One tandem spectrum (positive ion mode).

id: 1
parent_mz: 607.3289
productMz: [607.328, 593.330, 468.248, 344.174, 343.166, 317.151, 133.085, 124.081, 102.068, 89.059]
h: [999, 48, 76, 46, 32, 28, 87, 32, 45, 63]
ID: Tentative composition C27H52NaO13+. Another ion of the same compound would help confirm this. Observed at 167 s.

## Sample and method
Source: Homo sapiens
MS platform: maXis
Material: feces (swab extract)
Extract: 90% ethanol
Dataset: AMG 500 09202016
Keywords: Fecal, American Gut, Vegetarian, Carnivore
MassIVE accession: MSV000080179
